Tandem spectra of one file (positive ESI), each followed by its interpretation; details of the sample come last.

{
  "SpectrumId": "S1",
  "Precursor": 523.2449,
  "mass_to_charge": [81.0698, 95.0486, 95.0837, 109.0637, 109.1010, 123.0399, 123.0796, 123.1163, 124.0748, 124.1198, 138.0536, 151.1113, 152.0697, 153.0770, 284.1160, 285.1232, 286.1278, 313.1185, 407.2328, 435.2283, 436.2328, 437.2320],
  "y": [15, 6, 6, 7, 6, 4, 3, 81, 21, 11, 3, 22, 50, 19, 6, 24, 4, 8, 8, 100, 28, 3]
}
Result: Fragments with one fitting formula: 151.1113 C10H15O+, 123.1163 C9H15+, 109.1010 C8H13+, 95.0486 C6H7O+, 81.0698 C6H9+. Formula: undetermined. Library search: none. Elutes at 6.2 min.

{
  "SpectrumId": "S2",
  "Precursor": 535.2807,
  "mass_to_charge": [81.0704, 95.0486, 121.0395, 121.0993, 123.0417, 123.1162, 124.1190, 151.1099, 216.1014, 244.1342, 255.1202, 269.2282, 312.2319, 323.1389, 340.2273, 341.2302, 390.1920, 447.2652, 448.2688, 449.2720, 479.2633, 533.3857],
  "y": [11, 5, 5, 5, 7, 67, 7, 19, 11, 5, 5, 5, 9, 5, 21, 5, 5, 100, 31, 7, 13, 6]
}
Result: Fragments with one fitting formula: 123.1162 C9H15+, 95.0486 C6H7O+. Formula: undetermined. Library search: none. Elutes at 6.4 min.

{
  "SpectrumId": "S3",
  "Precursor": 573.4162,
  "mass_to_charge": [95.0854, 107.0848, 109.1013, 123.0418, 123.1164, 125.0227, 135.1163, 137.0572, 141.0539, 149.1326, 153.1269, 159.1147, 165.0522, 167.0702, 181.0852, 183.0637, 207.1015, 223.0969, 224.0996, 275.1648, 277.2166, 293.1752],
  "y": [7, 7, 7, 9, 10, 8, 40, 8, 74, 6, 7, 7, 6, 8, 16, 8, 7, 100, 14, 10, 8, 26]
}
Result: Fragments with one fitting formula: 167.0702 C9H11O3+, 153.1269 C10H17O+, 149.1326 C11H17+, 141.0539 C7H9O3+, 135.1163 C10H15+, 125.0227 C6H5O3+, 123.1164 C9H15+, 109.1013 C8H13+, 107.0848 C8H11+, 95.0854 C7H11+. Formula: undetermined. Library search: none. Elutes at 6.6 min.

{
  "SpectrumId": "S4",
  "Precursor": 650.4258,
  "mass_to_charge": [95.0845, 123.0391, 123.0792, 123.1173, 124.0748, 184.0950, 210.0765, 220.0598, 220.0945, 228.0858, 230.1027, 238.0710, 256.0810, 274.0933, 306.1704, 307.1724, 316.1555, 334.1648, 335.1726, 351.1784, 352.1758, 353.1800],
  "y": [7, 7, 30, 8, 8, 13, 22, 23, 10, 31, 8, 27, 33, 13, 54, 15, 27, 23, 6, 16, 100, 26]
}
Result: Fragments with one fitting formula: 95.0845 C7H11+. Formula: undetermined. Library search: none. Elutes at 6.2 min.

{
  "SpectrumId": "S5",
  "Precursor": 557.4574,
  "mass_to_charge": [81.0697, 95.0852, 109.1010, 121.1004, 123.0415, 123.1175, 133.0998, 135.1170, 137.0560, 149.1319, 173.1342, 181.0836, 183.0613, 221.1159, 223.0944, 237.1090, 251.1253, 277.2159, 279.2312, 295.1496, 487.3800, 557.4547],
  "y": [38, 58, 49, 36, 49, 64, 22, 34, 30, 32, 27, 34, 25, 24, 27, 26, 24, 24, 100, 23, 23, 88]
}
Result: Best ion formula, uncertain: C36H61O4+. Elutes at 6.8 min.

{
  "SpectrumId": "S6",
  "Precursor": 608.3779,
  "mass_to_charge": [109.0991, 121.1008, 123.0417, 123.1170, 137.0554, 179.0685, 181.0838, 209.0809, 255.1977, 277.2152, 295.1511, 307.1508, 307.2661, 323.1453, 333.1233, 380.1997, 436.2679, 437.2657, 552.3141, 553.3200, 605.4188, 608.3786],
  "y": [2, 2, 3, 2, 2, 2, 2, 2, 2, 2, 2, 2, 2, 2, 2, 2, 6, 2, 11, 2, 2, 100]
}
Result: Mass differences fit C4H8 to 552.3141. Fragments with one fitting formula: 123.1170 C9H15+, 121.1008 C9H13+. Formula: undetermined. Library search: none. Elutes at 6.1 min.

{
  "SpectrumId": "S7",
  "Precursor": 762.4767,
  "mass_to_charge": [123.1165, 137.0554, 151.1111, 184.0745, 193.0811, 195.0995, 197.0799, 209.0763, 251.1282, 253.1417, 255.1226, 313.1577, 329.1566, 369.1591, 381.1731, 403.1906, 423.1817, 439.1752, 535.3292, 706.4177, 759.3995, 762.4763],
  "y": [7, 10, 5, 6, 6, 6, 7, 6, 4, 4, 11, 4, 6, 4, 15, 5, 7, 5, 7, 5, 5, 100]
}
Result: Fragments with one fitting formula: 151.1111 C10H15O+, 123.1165 C9H15+. Formula: undetermined. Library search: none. Elutes at 6.4 min.

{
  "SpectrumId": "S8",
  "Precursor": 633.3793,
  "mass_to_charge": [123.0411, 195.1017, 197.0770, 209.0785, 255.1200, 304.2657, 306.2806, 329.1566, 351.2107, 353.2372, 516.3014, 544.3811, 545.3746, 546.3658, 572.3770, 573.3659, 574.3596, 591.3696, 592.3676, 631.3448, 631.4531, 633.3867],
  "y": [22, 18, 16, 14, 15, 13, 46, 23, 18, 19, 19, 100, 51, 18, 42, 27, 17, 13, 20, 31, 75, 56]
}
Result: Formula: undetermined. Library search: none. Elutes at 6.2 min.

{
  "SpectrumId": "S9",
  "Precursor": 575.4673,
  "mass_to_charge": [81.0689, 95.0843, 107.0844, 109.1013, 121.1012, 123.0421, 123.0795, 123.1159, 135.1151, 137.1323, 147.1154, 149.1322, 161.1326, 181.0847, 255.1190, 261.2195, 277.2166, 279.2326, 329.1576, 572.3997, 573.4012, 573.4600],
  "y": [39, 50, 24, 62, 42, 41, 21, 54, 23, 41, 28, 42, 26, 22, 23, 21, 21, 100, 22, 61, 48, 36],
  "assignment": ["C6H9+", "C7H11+", "C8H11+", "C8H13+", "C9H13+", "", "C8H11O+", "C9H15+", "", "C10H17+", "C11H15+", "C11H17+", "C12H17+", "C10H13O3+", "", "C18H29O+", "", "", "", "", "", ""]
}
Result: Best ion formula, uncertain: C36H63O5+. This ion alone may not settle the call. Elutes at 6.8 min.

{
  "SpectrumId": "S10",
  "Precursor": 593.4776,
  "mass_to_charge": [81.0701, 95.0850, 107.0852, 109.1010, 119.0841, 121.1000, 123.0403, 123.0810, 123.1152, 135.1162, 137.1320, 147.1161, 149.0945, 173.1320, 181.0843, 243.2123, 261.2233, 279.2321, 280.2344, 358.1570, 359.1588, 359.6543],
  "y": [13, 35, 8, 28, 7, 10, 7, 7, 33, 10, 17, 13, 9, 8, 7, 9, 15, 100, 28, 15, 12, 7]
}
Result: Ion formula C36H65O6+; adduct and structure open. This scan alone may not settle the call. Elutes at 6.5 min.

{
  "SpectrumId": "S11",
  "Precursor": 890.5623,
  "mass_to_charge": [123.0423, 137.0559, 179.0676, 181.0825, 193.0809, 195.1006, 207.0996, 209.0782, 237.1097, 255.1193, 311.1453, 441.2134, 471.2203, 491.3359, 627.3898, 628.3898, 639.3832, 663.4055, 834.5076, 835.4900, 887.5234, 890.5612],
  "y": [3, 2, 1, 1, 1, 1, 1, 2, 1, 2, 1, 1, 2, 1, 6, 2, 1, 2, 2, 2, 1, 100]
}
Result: Formula: undetermined. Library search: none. Elutes at 6.7 min.

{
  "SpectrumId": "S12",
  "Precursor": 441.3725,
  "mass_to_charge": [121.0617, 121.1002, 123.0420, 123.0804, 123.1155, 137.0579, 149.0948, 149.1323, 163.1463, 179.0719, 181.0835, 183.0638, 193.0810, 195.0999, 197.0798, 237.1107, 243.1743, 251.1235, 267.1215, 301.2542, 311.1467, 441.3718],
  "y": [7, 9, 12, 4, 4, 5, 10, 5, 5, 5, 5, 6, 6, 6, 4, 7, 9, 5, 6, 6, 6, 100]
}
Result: Best ion formula, uncertain: C30H49O2+. Elutes at 6.5 min.

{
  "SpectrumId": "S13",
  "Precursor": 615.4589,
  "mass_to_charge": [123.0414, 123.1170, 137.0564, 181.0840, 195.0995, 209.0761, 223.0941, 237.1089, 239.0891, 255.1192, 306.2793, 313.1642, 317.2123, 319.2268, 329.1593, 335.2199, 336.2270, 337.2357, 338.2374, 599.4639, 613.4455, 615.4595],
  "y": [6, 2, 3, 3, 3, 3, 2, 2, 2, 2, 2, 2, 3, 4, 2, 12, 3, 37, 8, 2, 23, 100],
  "assignment": ["C5H8NaO2+", "C9H15+", "C6H10NaO2+", "", "", "", "C10H16NaO4+", "C11H18NaO4+", "C10H16NaO5+", "C11H20NaO5+", "", "C16H25O6+", "", "C20H31O3+", "", "C20H31O4+", "", "C20H33O4+", "", "", "", "C36H64NaO6+ precursor"]
}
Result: Best ion formula, uncertain: C36H64NaO6+. This scan alone may not settle the call. Elutes at 6.5 min.

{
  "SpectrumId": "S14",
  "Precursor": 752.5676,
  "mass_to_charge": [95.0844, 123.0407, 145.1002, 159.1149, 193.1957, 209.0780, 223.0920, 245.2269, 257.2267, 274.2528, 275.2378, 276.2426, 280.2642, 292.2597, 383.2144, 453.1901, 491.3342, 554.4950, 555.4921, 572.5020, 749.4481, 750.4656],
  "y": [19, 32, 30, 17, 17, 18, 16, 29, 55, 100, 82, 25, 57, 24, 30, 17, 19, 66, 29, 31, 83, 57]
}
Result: Best ion formula, uncertain: C43H78NO9+. Elutes at 6.7 min.

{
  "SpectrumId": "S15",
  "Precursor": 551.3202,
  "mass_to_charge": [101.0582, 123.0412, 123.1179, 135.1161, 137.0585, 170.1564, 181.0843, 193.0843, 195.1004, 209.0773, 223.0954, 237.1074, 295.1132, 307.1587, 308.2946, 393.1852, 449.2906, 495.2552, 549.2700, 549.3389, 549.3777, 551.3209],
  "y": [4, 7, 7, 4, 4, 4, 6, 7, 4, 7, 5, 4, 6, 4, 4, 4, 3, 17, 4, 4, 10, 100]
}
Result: Mass differences fit C4H8 to 495.2552. Fragments with one fitting formula: 135.1161 C10H15+. Formula: undetermined. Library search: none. Elutes at 6.2 min.

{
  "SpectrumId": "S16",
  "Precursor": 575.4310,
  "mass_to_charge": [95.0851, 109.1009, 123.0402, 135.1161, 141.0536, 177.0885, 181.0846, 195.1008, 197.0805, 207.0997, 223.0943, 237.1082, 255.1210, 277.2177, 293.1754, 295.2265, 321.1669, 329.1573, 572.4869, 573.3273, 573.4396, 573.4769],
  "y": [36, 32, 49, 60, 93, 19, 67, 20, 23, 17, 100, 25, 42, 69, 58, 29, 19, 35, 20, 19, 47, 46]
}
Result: Best ion formula, uncertain: C35H59O6+. Elutes at 6.9 min.

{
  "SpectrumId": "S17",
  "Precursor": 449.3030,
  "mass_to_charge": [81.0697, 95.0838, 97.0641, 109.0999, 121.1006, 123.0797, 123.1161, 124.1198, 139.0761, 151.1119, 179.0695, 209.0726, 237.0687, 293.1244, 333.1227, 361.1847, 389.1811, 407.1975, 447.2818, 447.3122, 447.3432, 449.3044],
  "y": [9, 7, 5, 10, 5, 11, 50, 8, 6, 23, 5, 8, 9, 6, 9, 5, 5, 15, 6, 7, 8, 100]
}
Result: Fragments with one fitting formula: 123.1161 C9H15+, 121.1006 C9H13+, 81.0697 C6H9+. Formula: undetermined. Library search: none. Elutes at 6.2 min.

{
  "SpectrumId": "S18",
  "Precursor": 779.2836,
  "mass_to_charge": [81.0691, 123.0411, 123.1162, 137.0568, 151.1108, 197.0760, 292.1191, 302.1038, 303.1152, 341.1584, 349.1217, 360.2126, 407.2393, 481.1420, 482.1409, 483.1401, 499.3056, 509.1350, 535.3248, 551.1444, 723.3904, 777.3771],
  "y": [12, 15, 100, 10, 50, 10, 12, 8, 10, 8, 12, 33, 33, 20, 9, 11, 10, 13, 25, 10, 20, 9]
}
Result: Fragments with one fitting formula: 123.1162 C9H15+, 81.0691 C6H9+. Formula: undetermined. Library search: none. Elutes at 6.4 min.

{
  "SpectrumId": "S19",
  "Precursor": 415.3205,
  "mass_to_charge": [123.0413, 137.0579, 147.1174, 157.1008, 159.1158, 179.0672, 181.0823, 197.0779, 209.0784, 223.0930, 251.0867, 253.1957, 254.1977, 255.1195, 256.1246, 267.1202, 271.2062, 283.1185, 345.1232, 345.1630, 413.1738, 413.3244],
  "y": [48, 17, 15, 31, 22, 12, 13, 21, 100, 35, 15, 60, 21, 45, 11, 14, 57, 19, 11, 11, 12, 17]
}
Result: Ion formula C27H43O3+; adduct and structure open. This scan alone may not settle the call. Some main peaks are unassigned, so the spectrum may be mixed. Elutes at 6.2 min.

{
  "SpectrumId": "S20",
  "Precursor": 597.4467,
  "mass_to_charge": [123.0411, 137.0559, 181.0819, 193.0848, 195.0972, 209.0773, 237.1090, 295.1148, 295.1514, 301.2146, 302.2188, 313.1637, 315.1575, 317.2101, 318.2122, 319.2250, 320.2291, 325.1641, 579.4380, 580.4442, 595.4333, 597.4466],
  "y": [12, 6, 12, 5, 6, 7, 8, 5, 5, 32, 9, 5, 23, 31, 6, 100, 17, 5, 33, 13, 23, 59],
  "assignment": ["C5H8NaO2+", "C6H10NaO2+", "C8H14NaO3+", "C11H13O3+", "", "C9H14NaO4+", "C11H18NaO4+", "", "", "C20H29O2+", "", "", "", "C20H29O3+", "", "C20H31O3+", "", "", "C36H60NaO4+ (H2O lost)", "", "", "C36H62NaO5+ precursor"]
}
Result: Best ion formula, uncertain: C36H62NaO5+. Elutes at 6.8 min.

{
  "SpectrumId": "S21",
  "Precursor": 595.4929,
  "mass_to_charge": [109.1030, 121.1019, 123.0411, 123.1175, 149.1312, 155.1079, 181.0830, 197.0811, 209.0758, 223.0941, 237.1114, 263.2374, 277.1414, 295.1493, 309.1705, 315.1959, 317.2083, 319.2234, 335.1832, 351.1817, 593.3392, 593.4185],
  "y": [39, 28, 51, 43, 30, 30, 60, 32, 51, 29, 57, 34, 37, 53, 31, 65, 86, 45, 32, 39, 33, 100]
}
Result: Fragments with one fitting formula: 149.1312 C11H17+. Formula: undetermined. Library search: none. Elutes at 6.7 min.

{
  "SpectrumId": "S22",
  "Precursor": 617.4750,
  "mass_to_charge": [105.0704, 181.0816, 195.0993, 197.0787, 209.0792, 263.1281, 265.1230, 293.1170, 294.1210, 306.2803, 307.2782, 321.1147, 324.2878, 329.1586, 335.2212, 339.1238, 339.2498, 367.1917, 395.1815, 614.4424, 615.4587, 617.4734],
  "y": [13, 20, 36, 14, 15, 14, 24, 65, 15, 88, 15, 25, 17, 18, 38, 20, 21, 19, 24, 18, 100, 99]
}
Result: Formula: undetermined. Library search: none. Elutes at 6.7 min.

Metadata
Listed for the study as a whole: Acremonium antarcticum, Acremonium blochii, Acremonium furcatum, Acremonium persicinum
MS platform: impact HD
Preparation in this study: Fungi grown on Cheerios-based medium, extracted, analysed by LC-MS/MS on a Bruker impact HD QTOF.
Medium: Cheerios-based medium
Method: LC-MS/MS, Bruker impact HD
Study: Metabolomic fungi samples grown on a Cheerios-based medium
